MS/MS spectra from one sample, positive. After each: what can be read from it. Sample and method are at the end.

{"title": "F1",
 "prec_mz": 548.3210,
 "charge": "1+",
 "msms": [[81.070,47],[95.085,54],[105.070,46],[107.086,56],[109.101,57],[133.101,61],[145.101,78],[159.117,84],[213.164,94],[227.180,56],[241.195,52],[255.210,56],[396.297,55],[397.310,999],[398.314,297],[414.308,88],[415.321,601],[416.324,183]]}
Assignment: Ion C27H50NO8S+, likely [M+NH4]+ of C27H46O8S; structure open. Retention 4.4 min.

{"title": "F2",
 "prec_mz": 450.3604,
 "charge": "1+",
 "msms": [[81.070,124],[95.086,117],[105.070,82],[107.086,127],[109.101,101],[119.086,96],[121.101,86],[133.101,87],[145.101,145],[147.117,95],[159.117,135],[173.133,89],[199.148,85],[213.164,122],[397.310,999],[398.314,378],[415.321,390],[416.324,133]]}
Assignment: Ion C27H48NO4+, likely [M+NH4]+ of C27H44O4; structure open. Class: Steroids and steroid derivatives. Retention 4.4 min.
Assigned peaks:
  81.070: C6H9+
  95.086: C7H11+
  105.070: C8H9+
  107.086: C8H11+
  109.101: C8H13+
  119.086: C9H11+
  133.101: C10H13+
  145.101: C11H13+
  147.117: C11H15+
  159.117: C12H15+
  173.133: C13H17+
  199.148: C15H19+
  213.164: C16H21+
  397.310: C27H41O2+ (2 H2O + NH3 lost)
  415.321: C27H43O3+ (H2O + NH3 lost)
Ranked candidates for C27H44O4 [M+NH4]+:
  3beta,7alpha-Dihydroxy-5-cholestenoate, CC(CCCC(C)C1CCC2C3C(O)C=C4CC(O)CCC4(C)C3CCC12C)C(=O)O (17%)
  CC(CCCC(C)C1CCC2C3=CCC4CC(O)CCC4(C)C3CC(O)C21C)C(=O)O (in silico) (3%)
  something else (80%)

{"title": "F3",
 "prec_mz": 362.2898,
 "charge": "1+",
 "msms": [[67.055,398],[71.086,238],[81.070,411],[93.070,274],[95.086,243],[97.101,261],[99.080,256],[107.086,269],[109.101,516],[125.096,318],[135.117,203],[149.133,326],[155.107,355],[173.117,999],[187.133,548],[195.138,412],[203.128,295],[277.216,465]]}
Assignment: Ion C19H40NO5+, likely [M+NH4]+ of C19H36O5; structure open. Retention 4.4 min.
Assigned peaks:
  67.055: C5H7+
  71.086: C5H11+
  81.070: C6H9+
  93.070: C7H9+
  95.086: C7H11+
  97.101: C7H13+
  99.080: C6H11O+
  107.086: C8H11+
  109.101: C8H13+
  125.096: C8H13O+
  135.117: C10H15+
  149.133: C11H17+
  155.107: C9H15O2+
  173.117: C9H17O3+
  187.133: C10H19O3+
  195.138: C12H19O2+
  203.128: C10H19O4+
  277.216: C18H29O2+ (CH11NO3 lost)

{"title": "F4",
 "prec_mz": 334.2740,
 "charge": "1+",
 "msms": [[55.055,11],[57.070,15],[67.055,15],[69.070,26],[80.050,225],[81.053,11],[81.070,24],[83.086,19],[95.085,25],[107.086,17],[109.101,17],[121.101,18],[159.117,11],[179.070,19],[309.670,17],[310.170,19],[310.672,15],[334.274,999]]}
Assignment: [M]+ of C21H36NO2; a weak lead is 16-pyridin-1-ium-1-ylhexadecanoic acid, O=C(O)CCCCCCCCCCCCCCC[n+]1ccccc1 or something close to it. Retention 4.3 min.
Assigned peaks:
  55.055: C4H7+
  57.070: C4H9+
  67.055: C5H7+
  69.070: C5H9+
  80.050: C5H6N+
  81.070: C6H9+
  83.086: C6H11+
  95.085: C7H11+
  107.086: C8H11+
  109.101: C8H13+
  159.117: C12H15+
  334.274: C21H36NO2+ (precursor)
Ranked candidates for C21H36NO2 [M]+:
  16-pyridin-1-ium-1-ylhexadecanoic acid, O=C(O)CCCCCCCCCCCCCCC[n+]1ccccc1 (59%)
  something else (41%)

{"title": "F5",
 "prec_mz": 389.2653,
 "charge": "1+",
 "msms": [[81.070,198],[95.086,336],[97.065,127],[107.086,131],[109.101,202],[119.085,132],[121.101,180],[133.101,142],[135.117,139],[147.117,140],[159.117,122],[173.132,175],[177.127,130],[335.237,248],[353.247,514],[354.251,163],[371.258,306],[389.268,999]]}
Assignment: Composition C24H37O4+; not identified further. Class: Steroids and steroid derivatives. Retention 4.5 min.
Assigned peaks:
  81.070: C6H9+
  95.086: C7H11+
  97.065: C6H9O+
  107.086: C8H11+
  109.101: C8H13+
  119.085: C9H11+
  133.101: C10H13+
  135.117: C10H15+
  147.117: C11H15+
  159.117: C12H15+
  173.132: C13H17+
  177.127: C12H17O+
  335.237: C24H31O+ (3 H2O lost)
  353.247: C24H33O2+ (2 H2O lost)
  371.258: C24H35O3+ (H2O lost)
  389.268: C24H37O4+ (precursor)
Ranked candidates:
  CC(CCC(=O)O)C1CCC2C3C(=O)C(O)C4CC(O)CCC4(C)C3CCC12C as [M+H-H2O]+ (30%)
  9(11),(5beta)-Cholenic acid-3alpha-ol-12-one, CC(CCC(=O)O)C1CCC2C3CCC4CC(O)CCC4(C)C3=CC(=O)C12C as [M+H]+ (7%)
  3beta-Hydroxy-11-oxo-5beta-chol-8-en-24-oic Acid, CC(CCC(=O)O)C1CCC2C3=C(C(=O)CC21C)C1(C)CCC(O)CC1CC3 as [M+H]+ (5%)
  3,6-Diketocholanic acid, CC(CCC(=O)O)C1CCC2C3CC(=O)C4CC(=O)CCC4(C)C3CCC12C as [M+H]+ (4%)
  something else (54%)

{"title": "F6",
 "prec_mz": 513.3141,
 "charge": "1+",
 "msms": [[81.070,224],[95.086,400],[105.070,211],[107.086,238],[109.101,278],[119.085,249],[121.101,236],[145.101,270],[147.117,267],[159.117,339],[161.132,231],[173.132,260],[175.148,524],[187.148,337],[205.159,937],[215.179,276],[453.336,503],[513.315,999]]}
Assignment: Low-mass fragments fit 173.132 C13H17+, 161.132 C12H17+, 159.117 C12H15+, 147.117 C11H15+, 145.101 C11H13+, 119.085 C9H11+, 109.101 C8H13+, 107.086 C8H11+, 105.070 C8H9+, 95.086 C7H11+, 81.070 C6H9+. Candidate ion formulas, none certain: C30H45N2O3S+ 0.20. Retention 4.8 min.

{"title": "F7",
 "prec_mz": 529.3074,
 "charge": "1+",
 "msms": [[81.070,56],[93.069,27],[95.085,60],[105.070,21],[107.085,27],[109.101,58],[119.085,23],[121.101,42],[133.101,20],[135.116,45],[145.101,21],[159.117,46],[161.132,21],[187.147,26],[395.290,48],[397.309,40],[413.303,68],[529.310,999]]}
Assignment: Low-mass fragments fit 161.132 C12H17+, 159.117 C12H15+, 145.101 C11H13+, 135.116 C10H15+, 133.101 C10H13+, 119.085 C9H11+, 109.101 C8H13+, 107.085 C8H11+, 105.070 C8H9+, 95.085 C7H11+, 93.069 C7H9+, 81.070 C6H9+. Retention 4.4 min.

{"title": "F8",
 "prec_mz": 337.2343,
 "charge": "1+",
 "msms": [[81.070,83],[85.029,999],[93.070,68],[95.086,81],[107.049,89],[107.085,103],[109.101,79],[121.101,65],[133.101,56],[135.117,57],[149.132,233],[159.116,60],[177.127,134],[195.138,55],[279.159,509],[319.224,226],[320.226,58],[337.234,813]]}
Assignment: Ion C18H34NaO4+, likely [M+Na]+ of C18H34O4; structure open. This scan alone may not settle the call. Retention 4.2 min.
Assigned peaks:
  81.070: C6H9+
  85.029: C4H5O2+
  93.070: C7H9+
  95.086: C7H11+
  107.049: C7H7O+
  107.085: C8H11+
  109.101: C8H13+
  133.101: C10H13+
  135.117: C10H15+
  149.132: C11H17+
  159.116: C12H15+
  177.127: C12H17O+
  195.138: C12H19O2+
  319.224: C18H32NaO3+ (H2O lost)
  337.234: C18H34NaO4+ (precursor)

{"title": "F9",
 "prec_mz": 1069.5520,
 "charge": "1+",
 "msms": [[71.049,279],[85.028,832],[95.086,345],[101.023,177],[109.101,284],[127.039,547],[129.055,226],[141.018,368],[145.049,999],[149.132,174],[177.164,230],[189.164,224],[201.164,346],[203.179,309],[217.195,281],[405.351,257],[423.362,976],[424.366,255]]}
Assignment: Likely Soyasaponin bg, CC1=C(O)C(=O)CC(OC2CC(C)(C)CC3C4=CCC5C6(C)CCC(OC7OC(C(=O)O)C(O)C(O)C7OC7OC(CO)C(O)C(O)C7OC7OC(C)C(O)C(O)C7O)C(C)(CO)C6CCC5(C)C4(C)CCC23C)O1 or a close isomer (C54H84O21, [M+H]+). Retention 4.6 min.
Assigned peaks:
  71.049: C4H7O+
  85.028: C4H5O2+
  95.086: C7H11+
  101.023: C4H5O3+
  109.101: C8H13+
  127.039: C6H7O3+
  129.055: C6H9O3+
  141.018: C6H5O4+
  145.049: C6H9O4+
  149.132: C11H17+
  177.164: C13H21+
  189.164: C14H21+
  201.164: C15H21+
  203.179: C15H23+
  217.195: C16H25+
  405.351: C30H45+
  423.362: C30H47O+
Ranked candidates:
  Soyasaponin bg, CC1=C(O)C(=O)CC(OC2CC(C)(C)CC3C4=CCC5C6(C)CCC(OC7OC(C(=O)O)C(O)C(O)C7OC7OC(CO)C(O)C(O)C7OC7OC(C)C(O)C(O)C7O)C(C)(CO)C6CCC5(C)C4(C)CCC23C)O1 as [M+H]+ (21%)
  Primulic acid, CC1OC(OC2C(OC3CCC4(C)C(CCC5(C)C4CC=C4C6CC(C)(C)CCC6(CO)C(O)CC45C)C3(C)C)OC(C(=O)O)C(OC3OC(COC4OC(CO)C(O)C(O)C4O)C(O)C(O)C3O)C2O)C(O)C(O)C1O as [M+H-2H2O]+ (3%)
  something else (76%)

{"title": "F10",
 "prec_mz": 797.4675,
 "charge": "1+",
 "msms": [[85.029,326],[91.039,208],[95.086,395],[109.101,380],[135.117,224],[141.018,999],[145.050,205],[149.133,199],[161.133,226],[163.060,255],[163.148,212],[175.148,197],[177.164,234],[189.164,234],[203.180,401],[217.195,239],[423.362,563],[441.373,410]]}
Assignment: [M+H]+ of C42H68O14; a weak lead is Soyasaponin III, CC1(C)CC(O)C2(C)CCC3(C)C(=CCC4C5(C)CCC(OC6OC(C(=O)O)C(O)C(O)C6OC6OC(CO)C(O)C(O)C6O)C(C)(CO)C5CCC43C)C2C1 or something close to it. Retention 4.4 min.
Assigned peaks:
  85.029: C4H5O2+
  91.039: C3H7O3+
  95.086: C7H11+
  109.101: C8H13+
  135.117: C10H15+
  141.018: C6H5O4+
  145.050: C6H9O4+
  149.133: C11H17+
  161.133: C12H17+
  163.060: C6H11O5+
  163.148: C12H19+
  175.148: C13H19+
  177.164: C13H21+
  189.164: C14H21+
  203.180: C15H23+
  217.195: C16H25+
  423.362: C30H47O+
  441.373: C30H49O2+
Ranked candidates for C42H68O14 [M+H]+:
  Soyasaponin III, CC1(C)CC(O)C2(C)CCC3(C)C(=CCC4C5(C)CCC(OC6OC(C(=O)O)C(O)C(O)C6OC6OC(CO)C(O)C(O)C6O)C(C)(CO)C5CCC43C)C2C1 (29%)
  something else (71%)

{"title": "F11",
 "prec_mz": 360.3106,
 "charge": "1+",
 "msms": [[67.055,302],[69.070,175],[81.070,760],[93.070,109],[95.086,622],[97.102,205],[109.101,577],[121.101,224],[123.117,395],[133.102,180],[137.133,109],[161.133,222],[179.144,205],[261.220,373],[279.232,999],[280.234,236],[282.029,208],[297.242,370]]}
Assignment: Ion C20H42NO4+, likely [M+NH4]+ of C20H38O4; structure open. Retention 4.6 min.
Assigned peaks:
  67.055: C5H7+
  69.070: C5H9+
  81.070: C6H9+
  93.070: C7H9+
  95.086: C7H11+
  97.102: C7H13+
  109.101: C8H13+
  123.117: C9H15+
  133.102: C10H13+
  137.133: C10H17+
  161.133: C12H17+
  179.144: C12H19O+
  261.220: C18H29O+ (C2H13NO3 lost)
  279.232: C18H31O2+ (C2H11NO2 lost)
  297.242: C18H33O3+ (C2H9NO lost)

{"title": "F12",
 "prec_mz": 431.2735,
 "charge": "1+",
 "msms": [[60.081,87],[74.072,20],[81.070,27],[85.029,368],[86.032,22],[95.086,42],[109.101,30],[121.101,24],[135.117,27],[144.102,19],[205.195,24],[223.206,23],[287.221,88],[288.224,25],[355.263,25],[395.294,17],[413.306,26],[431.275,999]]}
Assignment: Ion C24H40NaO5+, likely [M+Na]+ of C24H40O5; structure open. This scan alone may not settle the call. Retention 4.3 min.
Assigned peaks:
  81.070: C6H9+
  85.029: C4H5O2+
  95.086: C7H11+
  109.101: C8H13+
  135.117: C10H15+
  205.195: C15H25+
  223.206: C15H27O+
  287.221: C16H31O4+
  355.263: C24H35O2+ (H5NaO3 lost)
  431.275: C24H40NaO5+ (precursor)
Ranked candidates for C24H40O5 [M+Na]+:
  cholic acid, CC(CCC(=O)O)C1CCC2C3C(O)CC4CC(O)CCC4(C)C3CC(O)C12C (16%)
  CC(C(=O)OCCO)C1CCC2C3C(O)CC4CC(O)CCC4(C)C3CCC12C (4%)
  3alpha,11beta,12beta-Trihydroxy-5beta-cholan-24-oic Acid, CC(CCC(=O)O)C1CCC2C3CCC4CC(O)CCC4(C)C3C(O)C(O)C12C (3%)
  6a,12a-Dihydroxylithocholic acid, CC(CCC(=O)O)C1CCC2C3CC(O)C4CC(O)CCC4(C)C3CC(O)C12C (3%)
  something else (74%)

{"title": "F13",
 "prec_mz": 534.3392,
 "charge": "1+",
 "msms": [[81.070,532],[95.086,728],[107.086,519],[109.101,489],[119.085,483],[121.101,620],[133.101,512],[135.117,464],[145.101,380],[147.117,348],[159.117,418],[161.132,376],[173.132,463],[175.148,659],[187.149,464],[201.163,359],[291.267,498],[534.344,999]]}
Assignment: Ion C30H48NO7+, likely [M+NH4]+ of C30H44O7; structure open. Retention 4.3 min.
Assigned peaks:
  81.070: C6H9+
  95.086: C7H11+
  107.086: C8H11+
  109.101: C8H13+
  119.085: C9H11+
  133.101: C10H13+
  135.117: C10H15+
  145.101: C11H13+
  147.117: C11H15+
  159.117: C12H15+
  161.132: C12H17+
  173.132: C13H17+
  175.148: C13H19+
  187.149: C14H19+
  201.163: C15H21+
  291.267: C20H35O+
  534.344: C30H48NO7+ (precursor)
Ranked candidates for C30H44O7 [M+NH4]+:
  C=C(C)C1CCC2(C(=O)O)CCC3(C(=O)O)C(CCC4C5(C)C(C(=O)O)C(O)C(C)(C)C5CCC43C)C12 (5%)
  CC1(C(=O)O)CCC2(C)CCC3(C)C(=CC(=O)C4C(C)(CC(=O)O)C(C(C)(C)C(=O)O)CCC43C)C2C1 (5%)
  something else (90%)

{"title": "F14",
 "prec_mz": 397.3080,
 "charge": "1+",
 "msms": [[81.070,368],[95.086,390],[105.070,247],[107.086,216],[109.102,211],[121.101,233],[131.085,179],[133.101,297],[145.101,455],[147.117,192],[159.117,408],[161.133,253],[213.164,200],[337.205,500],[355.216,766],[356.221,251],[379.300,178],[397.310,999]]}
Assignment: Ion formula probably C27H41O2+. Retention 4.5 min.
Assigned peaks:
  81.070: C6H9+
  95.086: C7H11+
  105.070: C8H9+
  107.086: C8H11+
  109.102: C8H13+
  131.085: C10H11+
  133.101: C10H13+
  145.101: C11H13+
  147.117: C11H15+
  159.117: C12H15+
  161.133: C12H17+
  213.164: C16H21+
  379.300: C27H39O+ (H2O lost)
  397.310: C27H41O2+ (precursor)

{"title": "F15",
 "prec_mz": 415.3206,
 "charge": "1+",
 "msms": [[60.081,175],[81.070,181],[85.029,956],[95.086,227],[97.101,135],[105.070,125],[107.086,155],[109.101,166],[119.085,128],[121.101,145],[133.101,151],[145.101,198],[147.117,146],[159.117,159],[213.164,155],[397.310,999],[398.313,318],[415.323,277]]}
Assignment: Likely trihydroxycholestanoic acid, CC(CCCC(C)C1CCC2C3C(O)CC4CC(O)CCC4(C)C3CC(O)C12C)C(=O)O or a close isomer (C27H46O5, [M+H-2H2O]+). Class: Steroids and steroid derivatives. Retention 4.4 min.
Assigned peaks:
  81.070: C6H9+
  85.029: C4H5O2+
  95.086: C7H11+
  97.101: C7H13+
  105.070: C8H9+
  107.086: C8H11+
  109.101: C8H13+
  119.085: C9H11+
  133.101: C10H13+
  145.101: C11H13+
  147.117: C11H15+
  159.117: C12H15+
  213.164: C16H21+
  397.310: C27H41O2+ (H2O lost)
  415.323: C27H43O3+ (precursor)
Ranked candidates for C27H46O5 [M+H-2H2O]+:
  trihydroxycholestanoic acid, CC(CCCC(C)C1CCC2C3C(O)CC4CC(O)CCC4(C)C3CC(O)C12C)C(=O)O (20%)
  CC(CCCC(C)C1CC(O)C2C3C(O)CC4CC(O)CCC4(C)C3CCC12C)C(=O)O (6%)
  CCC1C(O)C2C(CC(O)C3(C)C(C(C)CC(C)C(=O)O)CCC23)C2(C)CCC(O)CC12 (4%)
  something else (70%)

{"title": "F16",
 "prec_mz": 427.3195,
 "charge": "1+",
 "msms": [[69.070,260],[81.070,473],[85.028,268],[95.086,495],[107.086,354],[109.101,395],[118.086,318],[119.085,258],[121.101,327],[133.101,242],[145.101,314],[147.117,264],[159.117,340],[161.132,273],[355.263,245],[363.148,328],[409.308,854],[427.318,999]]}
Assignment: Losses from the precursor: H2O to 409.308. Low-mass fragments fit 161.132 C12H17+, 159.117 C12H15+, 147.117 C11H15+, 145.101 C11H13+, 133.101 C10H13+, 119.085 C9H11+, 118.086 C5H12NO2+, 109.101 C8H13+, 107.086 C8H11+, 95.086 C7H11+, 85.028 C4H5O2+, 81.070 C6H9+, 69.070 C5H9+. Retention 4.6 min.

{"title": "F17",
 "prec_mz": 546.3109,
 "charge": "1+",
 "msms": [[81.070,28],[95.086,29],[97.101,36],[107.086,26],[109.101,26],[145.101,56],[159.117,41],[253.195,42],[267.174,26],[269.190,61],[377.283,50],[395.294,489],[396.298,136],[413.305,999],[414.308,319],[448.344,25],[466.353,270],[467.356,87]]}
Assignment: Ion formula probably C27H48NO8S+. This scan alone may not settle the call. Retention 4.3 min.

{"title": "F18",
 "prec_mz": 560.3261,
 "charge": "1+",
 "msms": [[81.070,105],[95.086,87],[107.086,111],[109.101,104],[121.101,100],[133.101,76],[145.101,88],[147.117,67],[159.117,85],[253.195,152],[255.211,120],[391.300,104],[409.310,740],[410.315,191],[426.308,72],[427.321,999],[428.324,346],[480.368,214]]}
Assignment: Ion formula probably C28H50NO8S+. Retention 4.5 min.

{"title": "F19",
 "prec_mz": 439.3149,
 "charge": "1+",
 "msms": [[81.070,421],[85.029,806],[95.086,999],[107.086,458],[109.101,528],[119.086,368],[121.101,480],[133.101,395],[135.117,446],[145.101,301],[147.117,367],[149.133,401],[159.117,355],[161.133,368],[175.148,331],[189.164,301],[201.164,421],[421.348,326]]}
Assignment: Ion formula probably C24H43N2O5+. This spectrum alone may not be enough to confirm it. Retention 4.4 min.
Assigned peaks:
  81.070: C6H9+
  85.029: C4H5O2+
  95.086: C7H11+
  107.086: C8H11+
  109.101: C8H13+
  119.086: C9H11+
  133.101: C10H13+
  135.117: C10H15+
  145.101: C11H13+
  147.117: C11H15+
  149.133: C11H17+
  159.117: C12H15+
  161.133: C12H17+
  175.148: C13H19+
  189.164: C14H21+
  201.164: C15H21+

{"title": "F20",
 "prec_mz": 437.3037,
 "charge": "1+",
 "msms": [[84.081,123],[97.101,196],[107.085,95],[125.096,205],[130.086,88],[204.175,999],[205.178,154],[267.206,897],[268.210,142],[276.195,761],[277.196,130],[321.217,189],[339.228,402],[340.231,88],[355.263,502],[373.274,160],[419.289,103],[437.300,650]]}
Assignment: Ion formula probably C24H41N2O5+. Retention 4.3 min.
Assigned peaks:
  84.081: C5H10N+
  97.101: C7H13+
  107.085: C8H11+
  125.096: C8H13O+
  130.086: C6H12NO2+
  204.175: C14H22N+
  267.206: C15H27N2O2+
  276.195: C17H26NO2+
  321.217: C18H29N2O3+
  339.228: C18H31N2O4+ (C6H10O lost)
  419.289: C24H39N2O4+ (H2O lost)
  437.300: C24H41N2O5+ (precursor)

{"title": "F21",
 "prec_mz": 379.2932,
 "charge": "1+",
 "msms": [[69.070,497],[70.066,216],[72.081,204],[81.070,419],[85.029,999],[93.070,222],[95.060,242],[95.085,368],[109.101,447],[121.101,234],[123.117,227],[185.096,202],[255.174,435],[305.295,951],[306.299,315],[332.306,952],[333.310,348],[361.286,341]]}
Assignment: Ion formula probably C22H39N2O3+. This scan alone may not settle the call. Retention 4.6 min.
Assigned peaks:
  69.070: C5H9+
  70.066: C4H8N+
  72.081: C4H10N+
  81.070: C6H9+
  85.029: C4H5O2+
  93.070: C7H9+
  95.060: C5H7N2+
  95.085: C7H11+
  109.101: C8H13+
  123.117: C9H15+
  185.096: C13H13O+
  305.295: C20H37N2+ (C2H2O3 lost)
  361.286: C22H37N2O2+ (H2O lost)

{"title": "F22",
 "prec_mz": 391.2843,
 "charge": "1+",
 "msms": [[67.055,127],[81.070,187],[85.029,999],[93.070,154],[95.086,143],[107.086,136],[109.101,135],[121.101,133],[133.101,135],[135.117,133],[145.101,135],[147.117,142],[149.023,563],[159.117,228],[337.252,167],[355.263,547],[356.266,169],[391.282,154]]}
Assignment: Ion formula probably C24H39O4+. This scan alone may not settle the call. Retention 4.6 min.
Assigned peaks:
  67.055: C5H7+
  81.070: C6H9+
  85.029: C4H5O2+
  93.070: C7H9+
  95.086: C7H11+
  107.086: C8H11+
  109.101: C8H13+
  133.101: C10H13+
  135.117: C10H15+
  145.101: C11H13+
  147.117: C11H15+
  149.023: C8H5O3+
  159.117: C12H15+
  337.252: C24H33O+ (3 H2O lost)
  355.263: C24H35O2+ (2 H2O lost)
  391.282: C24H39O4+ (precursor)

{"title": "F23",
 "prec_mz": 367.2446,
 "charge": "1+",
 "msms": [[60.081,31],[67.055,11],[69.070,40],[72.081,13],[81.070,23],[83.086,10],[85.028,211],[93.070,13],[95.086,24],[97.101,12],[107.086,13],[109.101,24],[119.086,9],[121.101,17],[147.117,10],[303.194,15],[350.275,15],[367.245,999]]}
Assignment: Ion C19H36NaO5+, likely [M+Na]+ of C19H36O5; structure open. Retention 4.4 min.
Assigned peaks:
  67.055: C5H7+
  69.070: C5H9+
  81.070: C6H9+
  83.086: C6H11+
  85.028: C4H5O2+
  93.070: C7H9+
  95.086: C7H11+
  97.101: C7H13+
  107.086: C8H11+
  109.101: C8H13+
  119.086: C9H11+
  147.117: C11H15+
  367.245: C19H36NaO5+ (precursor)
Ranked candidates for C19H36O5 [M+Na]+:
  bempedoic acid, CC(C)(CCCCCC(O)CCCCCC(C)(C)C(=O)O)C(=O)O (28%)
  something else (72%)

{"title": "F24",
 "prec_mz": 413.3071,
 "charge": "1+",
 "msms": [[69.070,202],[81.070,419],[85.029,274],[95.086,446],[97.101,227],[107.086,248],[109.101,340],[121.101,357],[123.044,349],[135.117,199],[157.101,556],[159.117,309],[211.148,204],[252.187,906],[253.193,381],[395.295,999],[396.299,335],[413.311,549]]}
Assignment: Low-mass fragments fit 159.117 C12H15+, 157.101 C12H13+, 135.117 C10H15+, 109.101 C8H13+, 107.086 C8H11+, 97.101 C7H13+, 95.086 C7H11+, 85.029 C4H5O2+, 81.070 C6H9+, 69.070 C5H9+. Retention 4.7 min.

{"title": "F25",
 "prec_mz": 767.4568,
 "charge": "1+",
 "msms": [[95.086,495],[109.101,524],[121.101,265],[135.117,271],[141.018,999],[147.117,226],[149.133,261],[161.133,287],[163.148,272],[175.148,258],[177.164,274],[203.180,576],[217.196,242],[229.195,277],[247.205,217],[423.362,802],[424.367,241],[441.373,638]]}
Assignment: Likely Soyasaponin IV, CC1(C)CC(O)C2(C)CCC3(C)C(=CCC4C5(C)CCC(OC6OC(C(=O)O)C(O)C(O)C6OC6OCC(O)C(O)C6O)C(C)(CO)C5CCC43C)C2C1 or a close isomer (C41H66O13, [M+H]+). Class: Prenol lipids. Retention 4.5 min.
Assigned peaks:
  95.086: C7H11+
  109.101: C8H13+
  135.117: C10H15+
  141.018: C6H5O4+
  147.117: C11H15+
  149.133: C11H17+
  161.133: C12H17+
  163.148: C12H19+
  175.148: C13H19+
  177.164: C13H21+
  203.180: C15H23+
  217.196: C16H25+
  229.195: C17H25+
  247.205: C17H27O+
  423.362: C30H47O+
  441.373: C30H49O2+
Ranked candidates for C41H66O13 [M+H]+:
  Soyasaponin IV, CC1(C)CC(O)C2(C)CCC3(C)C(=CCC4C5(C)CCC(OC6OC(C(=O)O)C(O)C(O)C6OC6OCC(O)C(O)C6O)C(C)(CO)C5CCC43C)C2C1 (18%)
  something else (82%)

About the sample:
Sample origin: Mus musculus
Instrument: Q Exactive
Study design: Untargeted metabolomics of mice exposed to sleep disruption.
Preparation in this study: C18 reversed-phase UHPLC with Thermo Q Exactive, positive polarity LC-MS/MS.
Sample metadata: method: C18 reversed-phase UHPLC, positive mode, Q Exactive; treatment: sleep disruption (group not specified); strain: C57BL/6N
Study: ONR MouseStudy
MassIVE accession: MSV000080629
